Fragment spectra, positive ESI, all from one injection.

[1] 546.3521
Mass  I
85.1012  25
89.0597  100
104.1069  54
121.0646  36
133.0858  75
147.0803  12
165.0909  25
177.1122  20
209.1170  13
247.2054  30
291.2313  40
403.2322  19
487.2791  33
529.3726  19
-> A weak lead: LPC 18:0, C26H54NO7P, [M+Na]+. Elutes at 335 s.
Assigned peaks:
487.2791: C23H45NaO7P+ (loss of C3H9N)
291.2313: C19H31O2+
247.2054: C17H27O+
209.1170: C12H17O3+
165.0909: C10H13O2+
147.0803: C10H11O+
121.0646: C8H9O+
104.1069: C5H14NO+
85.1012: C6H13+

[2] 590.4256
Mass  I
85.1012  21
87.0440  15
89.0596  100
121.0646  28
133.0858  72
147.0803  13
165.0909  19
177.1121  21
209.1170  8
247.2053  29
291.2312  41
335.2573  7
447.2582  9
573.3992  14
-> [M+NH4]+ of C31H56O9; a weak lead is CCCCCCCCCc1ccc(OCCOCCOCCOCCOCCOCCOCCOCCO)cc1 or something close to it. Class: Phenol ethers. Elutes at 335 s.
Assigned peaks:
573.3992: C31H57O9+ (loss of NH3)
447.2582: C22H39O9+ (loss of C9H21N)
291.2312: C19H31O2+
247.2053: C17H27O+
209.1170: C12H17O3+
165.0909: C10H13O2+
147.0803: C10H11O+
121.0646: C8H9O+
87.0440: C4H7O2+
85.1012: C6H13+
Chance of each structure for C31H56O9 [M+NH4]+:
CCCCCCCCCc1ccc(OCCOCCOCCOCCOCCOCCOCCOCCO)cc1: 30%
CCCCCCC(C)(C)c1ccc(OCCOCCOCCOCCOCCOCCOCCOCCO)cc1: 20%
not listed: 50%

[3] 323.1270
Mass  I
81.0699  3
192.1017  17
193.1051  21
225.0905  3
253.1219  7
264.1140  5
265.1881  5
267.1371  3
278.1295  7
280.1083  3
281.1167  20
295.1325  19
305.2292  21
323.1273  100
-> Best ion formula, uncertain: C20H19O4+. Elutes at 336 s.
Assigned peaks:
323.1273: precursor
295.1325: C19H19O3+ (loss of CO)
281.1167: C18H17O3+ (loss of C2H2O)
280.1083: C18H16O3+•
278.1295: C19H18O2+•
267.1371: C18H19O2+ (loss of C2O2)
264.1140: C18H16O2+•
253.1219: C17H17O2+ (loss of C3H2O2)
225.0905: C15H13O2+ (loss of C5H6O2)
81.0699: C6H9+

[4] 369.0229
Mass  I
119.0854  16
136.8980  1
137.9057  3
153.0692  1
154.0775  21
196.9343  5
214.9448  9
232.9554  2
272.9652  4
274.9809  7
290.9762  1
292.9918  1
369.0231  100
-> Small ions: 119.0854 C9H11+. Candidate ion formulas, none certain: C18H14BrN2O2+ 0.42. Elutes at 339 s.

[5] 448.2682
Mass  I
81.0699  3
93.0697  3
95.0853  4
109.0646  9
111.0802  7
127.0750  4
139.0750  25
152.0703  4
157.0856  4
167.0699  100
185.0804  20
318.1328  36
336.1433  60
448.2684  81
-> Likely formula C25H37NO6 ([M+H]+, ion C25H38NO6+). Elutes at 340 s.
Assigned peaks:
448.2684: precursor
336.1433: C17H22NO6+ (loss of C8H16)
318.1328: C17H20NO5+ (loss of C8H18O)
185.0804: C9H13O4+
167.0699: C9H11O3+
139.0750: C8H11O2+
111.0802: C7H11O+
109.0646: C7H9O+
95.0853: C7H11+

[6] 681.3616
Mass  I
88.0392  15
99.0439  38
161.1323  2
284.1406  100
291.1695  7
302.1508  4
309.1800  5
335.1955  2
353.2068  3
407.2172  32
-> Small ions: 99.0439 C5H7O2+, 88.0392 C3H6NO2+. Elutes at 342 s.

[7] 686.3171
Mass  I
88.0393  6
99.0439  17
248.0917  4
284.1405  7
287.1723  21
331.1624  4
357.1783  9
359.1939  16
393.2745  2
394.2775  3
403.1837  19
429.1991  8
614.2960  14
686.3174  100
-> Small ions: 99.0439 C5H7O2+, 88.0393 C3H6NO2+. Candidate ion formulas, none certain: C36H48NO12+ 0.14. Elutes at 342 s.

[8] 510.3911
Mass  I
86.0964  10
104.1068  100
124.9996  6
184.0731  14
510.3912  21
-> Likely the lipid LPC O-18:0 (C26H56NO6P, [M+H]+). Elutes at 343 s.
Assigned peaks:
510.3912: precursor
184.0731: C5H15NO4P+
124.9996: C2H6O4P+
104.1068: C5H14NO+
86.0964: C5H12N+

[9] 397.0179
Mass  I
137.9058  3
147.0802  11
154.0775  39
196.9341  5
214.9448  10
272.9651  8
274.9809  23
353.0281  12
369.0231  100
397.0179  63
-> Neutral losses: CO to 369.0231, CO2 to 353.0281. Candidate ion formulas, none certain: C16H15BrFN2O4+ 0.09. Elutes at 344 s.

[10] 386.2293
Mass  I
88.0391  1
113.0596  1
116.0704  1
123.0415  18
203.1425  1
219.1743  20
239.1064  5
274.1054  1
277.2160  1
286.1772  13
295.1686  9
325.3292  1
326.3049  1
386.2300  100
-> Best ion formula, uncertain: C21H33NNaO4+. Elutes at 346 s.
Assigned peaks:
386.2300: precursor
295.1686: C20H23O2+ (loss of CH10NNaO2)
286.1772: C16H25NNaO2+ (loss of C5H8O2)
219.1743: C15H23O+ (loss of C6H10NNaO3)
123.0415: C5H8NaO2+
116.0704: C5H10NO2+
113.0596: C6H9O2+
Chance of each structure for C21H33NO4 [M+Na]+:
N-Dodecanoyl-Tyrosine, CCCCCCCCCCCC(=O)NC(Cc1ccc(O)cc1)C(=O)O: 8%
CC=C(C)C(=O)OC(C=C(C)C1CCC(C)(NC=O)CC1)C1OC1(C)C (in silico): 4%
not listed: 88%

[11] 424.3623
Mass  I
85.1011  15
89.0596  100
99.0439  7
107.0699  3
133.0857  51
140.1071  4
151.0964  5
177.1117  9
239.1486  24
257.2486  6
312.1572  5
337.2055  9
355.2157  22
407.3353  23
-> Likely Laureth-5, CCCCCCCCCCCCOCCOCCOCCOCCOCCO or a close isomer (C22H46O6, [M+NH4]+). Class: Organooxygen compounds. Elutes at 349 s.
Assigned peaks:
407.3353: C22H47O6+ (loss of NH3)
239.1486: C10H23O6+ (loss of C12H27N)
151.0964: C6H15O4+
99.0439: C5H7O2+
85.1011: C6H13+
Chance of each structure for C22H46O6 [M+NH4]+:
Laureth-5, CCCCCCCCCCCCOCCOCCOCCOCCOCCO: 80%
not listed: 20%

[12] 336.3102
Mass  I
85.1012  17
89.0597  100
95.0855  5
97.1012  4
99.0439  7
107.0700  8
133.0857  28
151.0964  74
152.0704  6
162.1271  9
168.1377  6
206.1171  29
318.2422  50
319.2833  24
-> [M+NH4]+ of C18H38O4; a weak lead is Triethylene Glycol Monododecyl Ether, CCCCCCCCCCCCOCCOCCOCCO or something close to it. Class: Organooxygen compounds. Elutes at 350 s.
Assigned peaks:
319.2833: C18H39O4+ (loss of NH3)
168.1377: C10H18NO+ (loss of C8H24O3)
151.0964: C6H15O4+ (loss of C12H27N)
107.0700: C4H11O3+
99.0439: C5H7O2+
97.1012: C7H13+
95.0855: C7H11+
85.1012: C6H13+
Chance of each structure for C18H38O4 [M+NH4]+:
Triethylene Glycol Monododecyl Ether, CCCCCCCCCCCCOCCOCCOCCO: 69%
2-[2-[2-(10-methylundecoxy)ethoxy]ethoxy]ethanol, CC(C)CCCCCCCCCOCCOCCOCCO: 6%
2-[2-[2-(3-methylundecoxy)ethoxy]ethoxy]ethanol, CCCCCCCCC(C)CCOCCOCCOCCO: 5%
2-[2-[2-(9-methylundecoxy)ethoxy]ethoxy]ethanol, CCC(C)CCCCCCCCOCCOCCOCCO: 4%
2-[2-[2-(5-methylundecoxy)ethoxy]ethoxy]ethanol, CCCCCCC(C)CCCCOCCOCCOCCO: 3%
not listed: 13%

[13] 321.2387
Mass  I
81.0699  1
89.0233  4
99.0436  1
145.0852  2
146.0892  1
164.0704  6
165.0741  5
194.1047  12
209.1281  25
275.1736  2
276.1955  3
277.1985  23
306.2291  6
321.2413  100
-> Best ion formula, uncertain: C18H34NaO3+. A better scan would help confirm this. Elutes at 352 s.

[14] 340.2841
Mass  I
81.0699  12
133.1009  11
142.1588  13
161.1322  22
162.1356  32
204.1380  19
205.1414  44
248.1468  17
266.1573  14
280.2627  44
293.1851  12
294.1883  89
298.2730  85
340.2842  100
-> Best ion formula, uncertain: C20H38NO3+. Elutes at 354 s.

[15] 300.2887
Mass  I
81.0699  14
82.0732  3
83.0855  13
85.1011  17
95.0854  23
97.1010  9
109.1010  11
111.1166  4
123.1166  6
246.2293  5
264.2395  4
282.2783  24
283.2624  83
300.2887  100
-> Likely Palmitoylethanolamide, CCCCCCCCCCCCCCCC(=O)NCCO or a close isomer (C18H37NO2, [M+H]+). Class: Organonitrogen compounds. Elutes at 354 s.
Assigned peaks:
300.2887: precursor
283.2624: C18H35O2+ (loss of NH3)
282.2783: C18H36NO+ (loss of H2O)
123.1166: C9H15+ (loss of C9H23NO2)
111.1166: C8H15+ (loss of C10H23NO2)
109.1010: C8H13+ (loss of C10H25NO2)
97.1010: C7H13+
95.0854: C7H11+
85.1011: C6H13+
83.0855: C6H11+
81.0699: C6H9+
Chance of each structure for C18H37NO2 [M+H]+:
Palmitoylethanolamide, CCCCCCCCCCCCCCCC(=O)NCCO: 75%
2-aminoethyl hexadecanoate, CCCCCCCCCCCCCCCC(=O)OCCN: 4%
not listed: 21%

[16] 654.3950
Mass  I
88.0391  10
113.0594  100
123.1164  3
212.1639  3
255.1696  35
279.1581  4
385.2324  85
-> Best ion formula, uncertain: C33H56N3O10+. Elutes at 354 s.
Assigned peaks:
385.2324: C19H33N2O6+
255.1696: C13H23N2O3+
113.0594: C6H9O2+
88.0391: C3H6NO2+

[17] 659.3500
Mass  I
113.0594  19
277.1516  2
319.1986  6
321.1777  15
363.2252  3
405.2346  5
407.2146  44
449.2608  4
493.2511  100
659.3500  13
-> Likely formula C33H52N2O10 ([M+Na]+, ion C33H52N2NaO10+). Elutes at 355 s.
Assigned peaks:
659.3500: precursor
407.2146: C19H32N2NaO6+
405.2346: C20H34N2NaO5+
321.1777: C15H26N2NaO4+
319.1986: C16H28N2NaO3+
113.0594: C6H9O2+

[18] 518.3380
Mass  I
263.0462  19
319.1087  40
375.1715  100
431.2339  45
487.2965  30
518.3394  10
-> Neutral losses: CH5N to 487.2965. Candidate ion formulas, none certain: C30H49NO4P+ 0.42. Elutes at 359 s.

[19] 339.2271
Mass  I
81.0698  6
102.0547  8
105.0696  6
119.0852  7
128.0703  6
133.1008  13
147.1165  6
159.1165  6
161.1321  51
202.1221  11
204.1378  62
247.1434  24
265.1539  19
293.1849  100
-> Likely formula C18H30N2O4 ([M+H]+, ion C18H31N2O4+). Elutes at 361 s.
Assigned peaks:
293.1849: C16H25N2O3+ (loss of C2H6O)
265.1539: C14H21N2O3+ (loss of C4H10O)
204.1378: C13H18NO+ (loss of C5H13NO3)
161.1321: C12H17+ (loss of C6H14N2O4)
159.1165: C12H15+ (loss of C6H16N2O4)
147.1165: C11H15+ (loss of C7H16N2O4)
133.1008: C10H13+
128.0703: C6H10NO2+
119.0852: C9H11+
105.0696: C8H9+
102.0547: C4H8NO2+
81.0698: C6H9+

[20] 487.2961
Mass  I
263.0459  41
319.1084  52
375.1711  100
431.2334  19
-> [M+H]+ of C29H43O4P; best candidate, uncertain: CC(C)(C)c1cc2c(c(C(C)(C)C)c1)OP(=O)(O)Oc1c(cc(C(C)(C)C)cc1C(C)(C)C)C2. Class: Organic phosphoric acids and derivatives. Elutes at 366 s.
Assigned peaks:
431.2334: C25H36O4P+ (loss of C4H8)
375.1711: C21H28O4P+ (loss of C8H16)
319.1084: C17H20O4P+ (loss of C12H24)
263.0459: C13H12O4P+
Chance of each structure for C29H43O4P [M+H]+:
CC(C)(C)c1cc2c(c(C(C)(C)C)c1)OP(=O)(O)Oc1c(cc(C(C)(C)C)cc1C(C)(C)C)C2: 54%
CC(C)(C)c1ccc2c(C(C)(C)C)c1Cc1c(C(C)(C)C)ccc(c1C(C)(C)C)OP(=O)(O)O2: 4%
COP1(=O)Oc2c(cc(C(C)(C)C)cc2C(C)(C)C)-c2cc(C(C)(C)C)cc(C(C)(C)C)c2O1: 4%
CC(C)(C)c1cc2c(c(C(C)(C)C)c1)Cc1c(cc(C(C)(C)C)cc1C(C)(C)C)OP(=O)(O)O2: 4%
not listed: 34%

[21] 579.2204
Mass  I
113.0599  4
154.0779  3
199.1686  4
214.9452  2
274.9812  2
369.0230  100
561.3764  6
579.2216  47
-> Candidate ion formulas, none certain: C32H35O10+ 0.73. The first would be C32H34O10 as [M+H]+. Under C32H35O10+: fragments: 199.1686 C12H23O2+, 113.0599 C6H9O2+. Elutes at 368 s.

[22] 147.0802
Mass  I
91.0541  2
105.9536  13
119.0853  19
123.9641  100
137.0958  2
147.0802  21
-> Best ion formula, uncertain: C10H11O+. Some main peaks are unassigned, so the spectrum may be mixed. Elutes at 369 s.

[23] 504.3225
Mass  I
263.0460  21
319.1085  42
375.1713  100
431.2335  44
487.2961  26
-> [M+NH4]+ of C29H43O4P; best candidate, uncertain: CC(C)(C)c1cc2c(c(C(C)(C)C)c1)OP(=O)(O)Oc1c(cc(C(C)(C)C)cc1C(C)(C)C)C2. Elutes at 372 s.
Assigned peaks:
487.2961: C29H44O4P+ (loss of NH3)
431.2335: C25H36O4P+ (loss of C4H11N)
375.1713: C21H28O4P+ (loss of C8H19N)
319.1085: C17H20O4P+ (loss of C12H27N)
263.0460: C13H12O4P+
Chance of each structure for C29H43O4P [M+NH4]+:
CC(C)(C)c1cc2c(c(C(C)(C)C)c1)OP(=O)(O)Oc1c(cc(C(C)(C)C)cc1C(C)(C)C)C2: 63%
not listed: 37%

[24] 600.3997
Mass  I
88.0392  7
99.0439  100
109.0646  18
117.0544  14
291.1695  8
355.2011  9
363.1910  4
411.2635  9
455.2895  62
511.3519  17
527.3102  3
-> Best ion formula, uncertain: C34H54N3O6+. Elutes at 373 s.
Assigned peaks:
511.3519: C31H47N2O4+ (loss of C3H7NO2)
455.2895: C27H39N2O4+ (loss of C7H15NO2)
411.2635: C25H35N2O3+ (loss of C9H19NO3)
363.1910: C19H27N2O5+
355.2011: C21H27N2O3+
291.1695: C16H23N2O3+
117.0544: C5H9O3+
109.0646: C7H9O+
99.0439: C5H7O2+
88.0392: C3H6NO2+

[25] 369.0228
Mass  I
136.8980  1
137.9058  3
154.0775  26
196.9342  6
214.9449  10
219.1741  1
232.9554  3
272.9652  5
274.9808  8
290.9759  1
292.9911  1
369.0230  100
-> Likely inorganic or metal-containing ion. Elutes at 375 s.

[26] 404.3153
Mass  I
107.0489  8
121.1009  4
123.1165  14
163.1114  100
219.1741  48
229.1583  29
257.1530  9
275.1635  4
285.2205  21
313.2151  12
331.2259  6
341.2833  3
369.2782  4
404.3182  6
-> Likely formula C25H38O3 ([M+NH4]+, ion C25H42NO3+). Elutes at 376 s.
Assigned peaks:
404.3182: precursor
331.2259: C21H31O3+ (loss of C4H11N)
285.2205: C20H29O+ (loss of C5H13NO2)
275.1635: C17H23O3+ (loss of C8H19N)
229.1583: C16H21O+ (loss of C9H21NO2)
219.1741: C15H23O+ (loss of C10H19NO2)
163.1114: C11H15O+
123.1165: C9H15+
121.1009: C9H13+
107.0489: C7H7O+

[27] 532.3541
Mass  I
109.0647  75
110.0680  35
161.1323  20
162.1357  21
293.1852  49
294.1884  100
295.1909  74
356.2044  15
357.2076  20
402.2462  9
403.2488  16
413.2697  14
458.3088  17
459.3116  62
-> Small ions: 161.1323 C12H17+, 109.0647 C7H9O+. Elutes at 376 s.

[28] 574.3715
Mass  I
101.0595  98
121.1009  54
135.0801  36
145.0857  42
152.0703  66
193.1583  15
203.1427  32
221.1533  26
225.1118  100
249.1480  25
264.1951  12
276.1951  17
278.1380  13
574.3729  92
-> Likely formula C33H51NO7 ([M+H]+, ion C33H52NO7+). Elutes at 378 s.
Assigned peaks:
574.3729: precursor
278.1380: C15H20NO4+
276.1951: C17H26NO2+
264.1951: C16H26NO2+
249.1480: C15H21O3+
225.1118: C12H17O4+
221.1533: C14H21O2+
203.1427: C14H19O+
193.1583: C13H21O+
152.0703: C8H10NO2+
145.0857: C7H13O3+
135.0801: C9H11O+
121.1009: C9H13+
101.0595: C5H9O2+

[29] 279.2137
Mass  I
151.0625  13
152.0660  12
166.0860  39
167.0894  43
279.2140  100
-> Ion formula C17H28NO2+; adduct and structure open. What was isolated is the M+1 isotope of that ion. Elutes at 380 s.

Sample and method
Species: Homo sapiens
Acquired on: Q Exactive
Run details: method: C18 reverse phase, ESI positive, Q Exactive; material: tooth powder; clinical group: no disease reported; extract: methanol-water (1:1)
Study: phase2 1000 teeth
